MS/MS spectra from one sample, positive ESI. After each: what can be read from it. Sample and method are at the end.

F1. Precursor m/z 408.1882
167.070/100 (C9H11O3+)
210.112/31 (C11H16NO3+)
211.096/31 (C11H15O4+)
181.086/17 (C10H13O3+)
193.110/11 (C11H15NO2+•)
211.060/9 (C10H11O5+)
390.190/9
220.133/8 (C13H18NO2+)
162.091/7 (C10H12NO+)
180.102/7 (C10H14NO2+)
149.060/7 (C9H9O2+)
137.060/7 (C8H9O2+)
224.128/5 (C12H18NO3+)
193.086/4 (C11H13O3+)
Interpretation: Ion formula probably C17H30NO10+. A better scan would help confirm this. Eluted at 28 s.

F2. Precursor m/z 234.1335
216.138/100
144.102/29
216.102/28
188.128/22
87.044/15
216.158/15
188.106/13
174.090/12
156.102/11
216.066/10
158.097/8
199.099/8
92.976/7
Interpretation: The ion is C10H20NO5+. A better scan would help confirm this. Eluted at 35 s.

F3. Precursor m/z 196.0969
168.065/100 (C8H10NO3+ (C2H4 lost))
196.097/82 (precursor)
124.039/25 (C6H6NO2+ (C4H8O lost))
152.057/2
152.071/2
Interpretation: Likely formula C10H14NO3 ([M]+, ion C10H14NO3+). Eluted at 24 s.
Possible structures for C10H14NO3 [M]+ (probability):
17% CCOC(=O)c1ccc[n+](CCO)c1 (in silico)
4% CCOC(=O)c1cc[n+](CCO)cc1 (in silico)
79% none of these

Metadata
Species named by the depositors: Homo sapiens
MS platform: Q Exactive
Preparation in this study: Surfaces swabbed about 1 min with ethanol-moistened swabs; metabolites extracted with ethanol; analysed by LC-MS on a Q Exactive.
Material: surface swab
Extract: ethanol
Setting: house
Title: Homechem LCMS data
